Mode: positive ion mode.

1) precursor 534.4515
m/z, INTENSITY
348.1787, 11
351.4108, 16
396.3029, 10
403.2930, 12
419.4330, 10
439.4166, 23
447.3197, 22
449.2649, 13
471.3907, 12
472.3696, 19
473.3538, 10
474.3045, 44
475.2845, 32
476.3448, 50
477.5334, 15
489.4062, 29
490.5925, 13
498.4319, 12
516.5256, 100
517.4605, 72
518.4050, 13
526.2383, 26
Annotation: Losses from the precursor: 2 H2O to 498.4319. No confident formula. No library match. It comes off at 4716 s.

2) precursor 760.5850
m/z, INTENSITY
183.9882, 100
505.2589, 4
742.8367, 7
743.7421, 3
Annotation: Composition C42H83NO8P+; not identified further. It comes off at 4719 s.

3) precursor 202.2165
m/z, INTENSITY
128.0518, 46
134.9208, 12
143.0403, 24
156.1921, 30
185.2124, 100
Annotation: Best ion formula, uncertain: C12H28NO+. Some main peaks are unassigned, so the spectrum may be mixed. It comes off at 4727 s.

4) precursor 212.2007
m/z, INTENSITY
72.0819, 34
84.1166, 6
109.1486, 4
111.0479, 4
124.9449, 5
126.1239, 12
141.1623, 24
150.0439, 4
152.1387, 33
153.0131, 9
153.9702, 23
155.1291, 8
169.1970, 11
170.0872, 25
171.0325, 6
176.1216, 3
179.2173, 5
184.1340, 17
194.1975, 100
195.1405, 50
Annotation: Best ion formula, uncertain: C13H26NO+. A better scan would help confirm this. Some main peaks are unassigned, so the spectrum may be mixed. It comes off at 4737 s.

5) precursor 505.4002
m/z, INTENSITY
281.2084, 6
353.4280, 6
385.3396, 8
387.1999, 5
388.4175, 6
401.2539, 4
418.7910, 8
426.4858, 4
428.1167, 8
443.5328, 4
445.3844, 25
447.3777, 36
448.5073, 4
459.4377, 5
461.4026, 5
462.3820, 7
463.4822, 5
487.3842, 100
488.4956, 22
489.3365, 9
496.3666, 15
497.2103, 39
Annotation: Best ion formula, uncertain: C30H53N2O4+. It comes off at 4748 s.

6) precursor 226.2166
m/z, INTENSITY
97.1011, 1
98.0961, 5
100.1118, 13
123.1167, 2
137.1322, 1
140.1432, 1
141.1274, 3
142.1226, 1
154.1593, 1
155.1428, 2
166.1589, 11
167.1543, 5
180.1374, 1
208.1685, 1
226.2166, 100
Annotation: Ion C14H28NO+, likely [M+H]+ of C14H27NO; structure open. It comes off at 4756 s.
Fragment ions: m/z 226.2166 C14H28NO+ (precursor); m/z 166.1589 C11H20N+ (loss of C3H8O); m/z 155.1428 C10H19O+ (loss of C4H9N); m/z 154.1593 C10H20N+ (loss of C4H8O); m/z 142.1226 C8H16NO+ (loss of C6H12); m/z 141.1274 C9H17O+ (loss of C5H11N); m/z 140.1432 C9H18N+ (loss of C5H10O); m/z 137.1322 C10H17+ (loss of C4H11NO); m/z 123.1167 C9H15+; m/z 100.1118 C6H14N+; m/z 98.0961 C6H12N+; m/z 97.1011 C7H13+

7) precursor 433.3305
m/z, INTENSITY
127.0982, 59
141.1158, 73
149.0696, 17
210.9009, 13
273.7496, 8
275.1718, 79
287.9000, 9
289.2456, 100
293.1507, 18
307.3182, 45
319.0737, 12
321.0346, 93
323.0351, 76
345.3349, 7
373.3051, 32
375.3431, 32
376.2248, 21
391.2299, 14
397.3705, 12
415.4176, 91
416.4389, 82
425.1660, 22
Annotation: Best ion formula, uncertain: C27H45O4+. A better scan would help confirm this. Some main peaks are unassigned, so the spectrum may be mixed. It comes off at 4785 s.

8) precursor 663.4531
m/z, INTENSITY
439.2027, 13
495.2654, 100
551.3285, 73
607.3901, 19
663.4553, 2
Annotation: [M+H]+ of C42H63O4P, probably Tris(2,4-di-tert-butylphenyl)phosphate, CC(C)(C)c1ccc(OP(=O)(Oc2ccc(C(C)(C)C)cc2C(C)(C)C)Oc2ccc(C(C)(C)C)cc2C(C)(C)C)c(C(C)(C)C)c1. It comes off at 4797 s.
Fragment ions: m/z 663.4553 C42H64O4P+ (precursor); m/z 607.3901 C38H56O4P+ (loss of C4H8); m/z 551.3285 C34H48O4P+; m/z 495.2654 C30H40O4P+; m/z 439.2027 C26H32O4P+
Chance of each structure for C42H63O4P [M+H]+: Tris(2,4-di-tert-butylphenyl)phosphate, CC(C)(C)c1ccc(OP(=O)(Oc2ccc(C(C)(C)C)cc2C(C)(C)C)Oc2ccc(C(C)(C)C)cc2C(C)(C)C)c(C(C)(C)C)c1 (0.80); tris(3,5-ditert-butylphenyl) phosphate, CC(C)(C)c1cc(OP(=O)(Oc2cc(C(C)(C)C)cc(C(C)(C)C)c2)Oc2cc(C(C)(C)C)cc(C(C)(C)C)c2)cc(C(C)(C)C)c1 (0.04); other (0.16)

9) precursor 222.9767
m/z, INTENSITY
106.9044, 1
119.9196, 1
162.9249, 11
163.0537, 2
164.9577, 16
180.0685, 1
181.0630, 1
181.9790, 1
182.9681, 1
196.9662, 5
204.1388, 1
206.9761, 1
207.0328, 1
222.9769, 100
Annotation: Reads as inorganic or metal-containing ion. It comes off at 4802 s.

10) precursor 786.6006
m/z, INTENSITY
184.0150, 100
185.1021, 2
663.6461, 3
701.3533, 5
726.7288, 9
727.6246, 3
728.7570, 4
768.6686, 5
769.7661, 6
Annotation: Best ion formula, uncertain: C44H85NO8P+. It comes off at 4812 s.
Fragment ions: m/z 184.0150 C7H7NO3P+

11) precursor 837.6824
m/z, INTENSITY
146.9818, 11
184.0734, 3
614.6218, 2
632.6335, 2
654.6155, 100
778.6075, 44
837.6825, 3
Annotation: Likely the lipid SM 42:1;O2 (C47H95N2O6P, [M+Na]+). It comes off at 4818 s.
Fragment ions: m/z 837.6825 C47H95N2NaO6P+ (precursor); m/z 778.6075 C44H86NNaO6P+ (loss of C3H9N); m/z 146.9818 C2H5NaO4P+

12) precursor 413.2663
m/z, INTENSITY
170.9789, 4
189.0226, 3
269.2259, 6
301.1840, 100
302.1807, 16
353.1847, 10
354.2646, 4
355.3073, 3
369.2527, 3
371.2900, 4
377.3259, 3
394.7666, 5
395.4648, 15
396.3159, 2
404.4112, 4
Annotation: Best ion formula, uncertain: C24H38NaO4+. It comes off at 4825 s.

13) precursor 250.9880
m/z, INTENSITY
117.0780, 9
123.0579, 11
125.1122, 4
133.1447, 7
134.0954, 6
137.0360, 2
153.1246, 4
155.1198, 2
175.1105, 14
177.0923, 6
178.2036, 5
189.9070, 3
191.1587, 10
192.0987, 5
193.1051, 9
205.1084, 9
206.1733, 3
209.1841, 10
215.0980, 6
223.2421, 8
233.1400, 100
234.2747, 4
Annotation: Reads as inorganic or metal-containing ion. A better scan would help confirm this. It comes off at 4828 s.

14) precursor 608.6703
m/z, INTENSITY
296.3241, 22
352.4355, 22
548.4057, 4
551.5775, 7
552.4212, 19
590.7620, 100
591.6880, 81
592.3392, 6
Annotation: Reads as inorganic or metal-containing ion. It comes off at 4837 s.

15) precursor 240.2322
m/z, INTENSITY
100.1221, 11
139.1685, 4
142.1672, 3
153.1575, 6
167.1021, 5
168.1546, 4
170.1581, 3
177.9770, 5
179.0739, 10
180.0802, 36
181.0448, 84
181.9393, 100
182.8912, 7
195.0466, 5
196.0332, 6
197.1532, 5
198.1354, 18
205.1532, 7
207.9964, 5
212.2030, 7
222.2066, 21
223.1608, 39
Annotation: Best ion formula, uncertain: C15H30NO+. Some main peaks are unassigned, so the spectrum may be mixed. It comes off at 4838 s.

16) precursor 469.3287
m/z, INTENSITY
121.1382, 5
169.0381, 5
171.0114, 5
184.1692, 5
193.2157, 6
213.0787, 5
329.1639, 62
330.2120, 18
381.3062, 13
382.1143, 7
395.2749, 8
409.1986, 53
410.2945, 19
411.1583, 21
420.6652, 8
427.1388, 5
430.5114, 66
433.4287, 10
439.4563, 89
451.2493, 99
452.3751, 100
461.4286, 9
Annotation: Best ion formula, uncertain: C28H46NaO4+. Another ion of the same compound would help confirm this. It comes off at 4842 s.

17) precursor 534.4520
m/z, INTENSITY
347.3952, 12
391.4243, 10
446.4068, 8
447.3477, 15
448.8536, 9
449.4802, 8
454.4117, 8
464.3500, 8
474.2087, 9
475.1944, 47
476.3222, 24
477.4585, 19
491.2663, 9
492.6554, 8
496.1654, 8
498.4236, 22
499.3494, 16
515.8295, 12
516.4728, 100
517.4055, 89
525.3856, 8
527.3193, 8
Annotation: Best ion formula, uncertain: C33H60NO4+. A better scan would help confirm this. It comes off at 4843 s.

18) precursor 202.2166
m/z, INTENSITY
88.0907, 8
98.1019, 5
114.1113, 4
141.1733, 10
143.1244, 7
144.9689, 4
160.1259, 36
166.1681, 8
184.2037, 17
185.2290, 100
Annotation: Best ion formula, uncertain: C12H28NO+. Some main peaks are unassigned, so the spectrum may be mixed. It comes off at 4852 s.

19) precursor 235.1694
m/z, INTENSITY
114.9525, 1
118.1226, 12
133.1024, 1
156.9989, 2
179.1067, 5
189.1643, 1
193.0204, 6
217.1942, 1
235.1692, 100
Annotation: Best ion formula, uncertain: C15H23O2+. The call may need more than this one scan. It comes off at 4856 s.

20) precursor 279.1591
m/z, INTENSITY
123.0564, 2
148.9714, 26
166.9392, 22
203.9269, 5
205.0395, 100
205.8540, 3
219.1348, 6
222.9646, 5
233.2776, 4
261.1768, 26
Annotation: Composition C16H23O4+; not identified further. A better scan would help confirm this. Some main peaks are unassigned, so the spectrum may be mixed. It comes off at 4860 s.

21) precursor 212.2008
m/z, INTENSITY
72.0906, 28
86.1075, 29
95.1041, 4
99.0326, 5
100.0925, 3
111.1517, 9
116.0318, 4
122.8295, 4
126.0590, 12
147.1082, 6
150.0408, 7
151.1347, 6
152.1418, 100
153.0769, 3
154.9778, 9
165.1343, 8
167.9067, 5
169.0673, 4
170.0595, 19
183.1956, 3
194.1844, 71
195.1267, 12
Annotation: Best ion formula, uncertain: C13H26NO+. Some main peaks are unassigned, so the spectrum may be mixed. It comes off at 4861 s.

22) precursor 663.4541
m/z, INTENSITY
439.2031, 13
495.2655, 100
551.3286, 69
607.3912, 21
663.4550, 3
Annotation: [M+H]+ of C42H63O4P, probably Tris(2,4-di-tert-butylphenyl)phosphate, CC(C)(C)c1ccc(OP(=O)(Oc2ccc(C(C)(C)C)cc2C(C)(C)C)Oc2ccc(C(C)(C)C)cc2C(C)(C)C)c(C(C)(C)C)c1. It comes off at 4861 s.
Fragment ions: m/z 663.4550 C42H64O4P+ (precursor); m/z 607.3912 C38H56O4P+ (loss of C4H8); m/z 551.3286 C34H48O4P+; m/z 495.2655 C30H40O4P+; m/z 439.2031 C26H32O4P+
Chance of each structure for C42H63O4P [M+H]+: Tris(2,4-di-tert-butylphenyl)phosphate, CC(C)(C)c1ccc(OP(=O)(Oc2ccc(C(C)(C)C)cc2C(C)(C)C)Oc2ccc(C(C)(C)C)cc2C(C)(C)C)c(C(C)(C)C)c1 (0.80); tris(3,5-ditert-butylphenyl) phosphate, CC(C)(C)c1cc(OP(=O)(Oc2cc(C(C)(C)C)cc(C(C)(C)C)c2)Oc2cc(C(C)(C)C)cc(C(C)(C)C)c2)cc(C(C)(C)C)c1 (0.04); other (0.16)

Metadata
Species: Homo sapiens
Mass spectrometer: LTQ Orbitrap Velos
This injection: time: 12 h; material: primary lung fibroblasts; treatment: icMERS-CoV infection; method: lipidomics LC-MS/MS, positive mode, HSS T3, LTQ Orbitrap Velos
Data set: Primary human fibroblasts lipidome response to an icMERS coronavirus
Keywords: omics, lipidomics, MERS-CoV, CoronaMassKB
